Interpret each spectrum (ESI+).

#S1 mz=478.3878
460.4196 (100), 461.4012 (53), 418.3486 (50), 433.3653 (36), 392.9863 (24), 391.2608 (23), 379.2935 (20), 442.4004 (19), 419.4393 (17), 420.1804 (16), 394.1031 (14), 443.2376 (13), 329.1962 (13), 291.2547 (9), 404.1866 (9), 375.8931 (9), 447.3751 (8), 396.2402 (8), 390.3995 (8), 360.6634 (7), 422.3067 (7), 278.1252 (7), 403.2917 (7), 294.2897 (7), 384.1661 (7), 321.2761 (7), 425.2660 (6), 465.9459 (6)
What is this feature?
Ion formula probably C29H52NO4+. Elutes at 5231 s.

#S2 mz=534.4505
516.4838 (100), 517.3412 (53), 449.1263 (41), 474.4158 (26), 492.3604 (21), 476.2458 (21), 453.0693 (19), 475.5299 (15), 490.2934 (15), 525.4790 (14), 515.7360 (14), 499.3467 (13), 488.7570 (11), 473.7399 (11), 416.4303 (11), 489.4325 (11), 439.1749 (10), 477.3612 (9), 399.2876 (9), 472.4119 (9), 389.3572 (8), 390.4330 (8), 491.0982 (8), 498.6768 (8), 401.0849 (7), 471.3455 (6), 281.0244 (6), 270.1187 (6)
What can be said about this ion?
Ion formula probably C33H60NO4+. A better scan would help confirm this. Much of the strong signal is not assigned to this ion. Elutes at 5232 s.

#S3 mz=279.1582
149.0229 (100, C8H5O3+), 261.2207 (35), 137.0963 (27, C9H13O+), 109.1008 (25, C8H13+), 95.0854 (23, C7H11+), 135.1167 (20, C10H15+), 121.1006 (20, C9H13+), 123.0416 (18), 261.1427 (17), 261.1755 (15), 221.1121 (13), 219.2132 (12), 217.1175 (12), 191.1078 (11), 220.9751 (11), 123.0797 (11, C8H11O+), 100.1357 (10), 265.9187 (9)
Best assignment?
Ion C16H23O4+, likely [M+H]+ of C16H22O4; structure open. Class: Benzene and substituted derivatives. A better scan would help confirm this. Elutes at 5234 s.
Chance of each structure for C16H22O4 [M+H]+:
- Dibutyl phthalate, CCCCOC(=O)c1ccccc1C(=O)OCCCC, p=8%
- Diisobutyl phthalate, CC(C)COC(=O)c1ccccc1C(=O)OCC(C)C, p=3%
- not listed, p=89%

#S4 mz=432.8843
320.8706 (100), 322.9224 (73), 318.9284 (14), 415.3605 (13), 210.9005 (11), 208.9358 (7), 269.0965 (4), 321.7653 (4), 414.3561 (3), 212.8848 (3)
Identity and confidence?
Likely inorganic or metal-containing ion. Elutes at 5236 s.

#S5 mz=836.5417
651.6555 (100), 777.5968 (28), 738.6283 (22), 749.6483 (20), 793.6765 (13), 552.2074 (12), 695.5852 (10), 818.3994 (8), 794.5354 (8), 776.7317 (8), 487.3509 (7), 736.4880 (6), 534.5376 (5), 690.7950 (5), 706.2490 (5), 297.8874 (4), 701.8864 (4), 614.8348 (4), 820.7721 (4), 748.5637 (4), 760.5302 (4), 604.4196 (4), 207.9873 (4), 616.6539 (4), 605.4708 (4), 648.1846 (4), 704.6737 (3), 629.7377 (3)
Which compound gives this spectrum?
Ion formula probably C46H79NO10P+. A better scan would help confirm this. Elutes at 5238 s.

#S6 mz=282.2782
282.2789 (100, C18H36NO+ (precursor)), 247.2418 (36, C18H31+), 265.2523 (33, C18H33O+), 97.1012 (16, C7H13+), 135.1168 (14, C10H15+), 114.0913 (12, C6H12NO+), 149.1324 (12, C11H17+), 95.0855 (11, C7H11+), 111.1168 (11, C8H15+), 128.1069 (10, C7H14NO+), 109.1011 (9, C8H13+), 163.1479 (8), 121.1011 (8, C9H13+), 142.1224 (7, C8H16NO+), 100.0756 (7, C5H10NO+), 111.0804 (6, C7H11O+), 156.1382 (6, C9H18NO+), 125.0960 (6, C8H13O+), 123.1167 (5, C9H15+), 177.1636 (5), 97.0648 (5, C6H9O+), 139.1115 (5, C9H15O+), 191.1793 (4), 170.1538 (4, C10H20NO+), 184.1693 (4, C11H22NO+), 153.1272 (4, C10H17O+), 151.1481 (4, C11H19+), 137.1324 (3, C10H17+)
Annotation?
A weak lead: FA 18:1 amide, C18H35NO, [M+H]+. Elutes at 5239 s.

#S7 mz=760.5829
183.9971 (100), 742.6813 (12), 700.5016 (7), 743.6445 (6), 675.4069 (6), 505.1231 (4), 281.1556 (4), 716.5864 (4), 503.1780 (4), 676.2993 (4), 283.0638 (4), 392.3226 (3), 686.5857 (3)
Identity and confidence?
Ion formula probably C42H83NO8P+. A better scan would help confirm this. Much of the strong signal is not assigned to this ion. Elutes at 5243 s.

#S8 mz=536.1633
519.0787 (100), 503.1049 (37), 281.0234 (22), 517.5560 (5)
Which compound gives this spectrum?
Likely siloxane background ion. A better scan would help confirm this. Elutes at 5245 s.

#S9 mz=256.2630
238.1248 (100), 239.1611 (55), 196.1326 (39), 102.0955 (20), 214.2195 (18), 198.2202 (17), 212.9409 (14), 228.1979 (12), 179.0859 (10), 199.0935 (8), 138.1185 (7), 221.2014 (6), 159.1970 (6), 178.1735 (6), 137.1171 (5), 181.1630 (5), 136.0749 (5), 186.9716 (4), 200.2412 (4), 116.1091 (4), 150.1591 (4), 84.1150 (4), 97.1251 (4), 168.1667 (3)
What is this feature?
Ion formula probably C16H34NO+. A better scan would help confirm this. Much of the strong signal is not assigned to this ion. Elutes at 5249 s.

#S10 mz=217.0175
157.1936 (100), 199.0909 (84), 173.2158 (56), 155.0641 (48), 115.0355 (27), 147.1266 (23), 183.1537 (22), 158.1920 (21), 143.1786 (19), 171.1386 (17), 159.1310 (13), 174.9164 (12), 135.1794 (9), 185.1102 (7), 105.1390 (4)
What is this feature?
No confident match or formula. Elutes at 5252 s.

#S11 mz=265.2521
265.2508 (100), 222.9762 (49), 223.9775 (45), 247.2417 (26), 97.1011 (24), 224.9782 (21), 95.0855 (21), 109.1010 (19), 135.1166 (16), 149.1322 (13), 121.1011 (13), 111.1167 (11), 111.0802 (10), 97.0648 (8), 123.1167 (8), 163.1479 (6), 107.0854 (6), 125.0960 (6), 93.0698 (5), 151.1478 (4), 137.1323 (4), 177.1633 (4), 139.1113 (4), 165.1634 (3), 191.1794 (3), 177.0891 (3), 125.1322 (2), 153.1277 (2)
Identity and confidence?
Mass differences fit H2O to 247.2417. By mass alone: 165.1634 C12H21+, 163.1479 C12H19+, 151.1478 C11H19+, 149.1322 C11H17+, 137.1323 C10H17+, 135.1166 C10H15+, 125.0960 C8H13O+, 123.1167 C9H15+, 121.1011 C9H13+, 111.1167 C8H15+, 111.0802 C7H11O+, 109.1010 C8H13+, 107.0854 C8H11+, 97.1011 C7H13+, 97.0648 C6H9O+, 95.0855 C7H11+, 93.0698 C7H9+. Elutes at 5252 s.

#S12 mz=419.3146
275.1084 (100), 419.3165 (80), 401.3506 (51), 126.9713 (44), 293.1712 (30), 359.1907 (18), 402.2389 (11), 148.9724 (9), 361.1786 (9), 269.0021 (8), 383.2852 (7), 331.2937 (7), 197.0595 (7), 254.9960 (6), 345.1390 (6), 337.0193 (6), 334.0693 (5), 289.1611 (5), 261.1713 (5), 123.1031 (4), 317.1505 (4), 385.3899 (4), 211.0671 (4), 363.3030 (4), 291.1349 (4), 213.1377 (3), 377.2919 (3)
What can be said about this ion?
Ion formula probably C26H43O4+. A better scan would help confirm this. Much of the strong signal is not assigned to this ion. Elutes at 5260 s.

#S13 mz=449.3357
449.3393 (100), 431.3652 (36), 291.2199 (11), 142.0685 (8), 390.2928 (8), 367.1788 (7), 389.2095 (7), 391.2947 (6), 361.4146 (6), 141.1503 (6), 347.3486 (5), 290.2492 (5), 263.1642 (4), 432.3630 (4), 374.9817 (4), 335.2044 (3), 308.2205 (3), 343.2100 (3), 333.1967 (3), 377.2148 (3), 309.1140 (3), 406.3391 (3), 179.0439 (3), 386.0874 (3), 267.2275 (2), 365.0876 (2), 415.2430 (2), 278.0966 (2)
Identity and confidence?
Ion formula probably C26H45N2O4+. A better scan would help confirm this. Elutes at 5264 s.

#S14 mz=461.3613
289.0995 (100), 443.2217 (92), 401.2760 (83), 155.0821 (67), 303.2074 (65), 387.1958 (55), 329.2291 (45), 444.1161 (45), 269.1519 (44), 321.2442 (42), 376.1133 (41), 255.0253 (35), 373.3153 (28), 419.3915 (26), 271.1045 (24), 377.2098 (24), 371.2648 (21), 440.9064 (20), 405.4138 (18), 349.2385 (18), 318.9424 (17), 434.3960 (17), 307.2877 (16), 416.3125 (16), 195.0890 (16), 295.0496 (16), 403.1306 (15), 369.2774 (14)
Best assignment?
Ion formula probably C29H49O4+. A better scan would help confirm this. Elutes at 5265 s.

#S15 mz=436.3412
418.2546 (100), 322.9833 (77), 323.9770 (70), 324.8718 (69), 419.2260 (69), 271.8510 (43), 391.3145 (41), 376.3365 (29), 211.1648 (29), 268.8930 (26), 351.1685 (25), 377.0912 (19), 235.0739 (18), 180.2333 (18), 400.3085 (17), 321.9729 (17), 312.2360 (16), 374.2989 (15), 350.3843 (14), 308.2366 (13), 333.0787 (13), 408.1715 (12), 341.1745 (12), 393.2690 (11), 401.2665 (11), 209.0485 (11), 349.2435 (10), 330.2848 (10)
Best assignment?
Ion formula probably C26H46NO4+. Much of the strong signal is not assigned to this ion. Elutes at 5266 s.

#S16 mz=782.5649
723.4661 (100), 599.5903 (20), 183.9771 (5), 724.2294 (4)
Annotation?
Composition C42H82NNaO8P+; not identified further. A better scan would help confirm this. Much of the strong signal is not assigned to this ion. Elutes at 5267 s.

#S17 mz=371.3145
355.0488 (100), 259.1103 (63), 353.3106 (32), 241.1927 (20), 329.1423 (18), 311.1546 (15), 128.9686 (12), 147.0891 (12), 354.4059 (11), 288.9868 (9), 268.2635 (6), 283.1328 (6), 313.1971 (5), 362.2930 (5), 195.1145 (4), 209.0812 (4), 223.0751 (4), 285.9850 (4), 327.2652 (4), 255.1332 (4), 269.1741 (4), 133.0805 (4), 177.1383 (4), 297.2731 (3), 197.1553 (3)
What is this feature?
Composition C22H43O4+; not identified further. A better scan would help confirm this. Much of the strong signal is not assigned to this ion. Elutes at 5269 s.

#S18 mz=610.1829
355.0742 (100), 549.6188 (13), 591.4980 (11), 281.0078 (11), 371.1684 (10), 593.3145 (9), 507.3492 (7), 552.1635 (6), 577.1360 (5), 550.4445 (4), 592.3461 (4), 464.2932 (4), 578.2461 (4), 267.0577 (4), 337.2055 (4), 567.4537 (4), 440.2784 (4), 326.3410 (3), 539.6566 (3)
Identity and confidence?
Likely siloxane background ion. A better scan would help confirm this. Elutes at 5270 s.

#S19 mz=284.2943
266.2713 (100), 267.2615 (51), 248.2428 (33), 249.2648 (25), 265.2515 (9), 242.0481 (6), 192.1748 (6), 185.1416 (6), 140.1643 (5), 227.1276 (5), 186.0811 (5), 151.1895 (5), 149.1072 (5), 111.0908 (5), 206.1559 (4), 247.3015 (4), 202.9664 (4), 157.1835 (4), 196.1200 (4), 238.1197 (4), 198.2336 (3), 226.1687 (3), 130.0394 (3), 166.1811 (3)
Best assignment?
Ion formula probably C18H38NO+. Elutes at 5274 s.

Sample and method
Sample origin: Mus musculus
Mass spectrometer: LTQ Orbitrap Velos
Study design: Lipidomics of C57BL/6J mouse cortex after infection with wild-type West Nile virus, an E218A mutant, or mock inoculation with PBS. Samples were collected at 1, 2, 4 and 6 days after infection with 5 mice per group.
This injection: extract: MPLEx chloroform/methanol, lipid phase; time: 1 days; strain: C57BL/6J; material: brain cortex; treatment: wild-type West Nile virus; method: LC-MS/MS lipidomics, positive mode, C18 150 mm
Project: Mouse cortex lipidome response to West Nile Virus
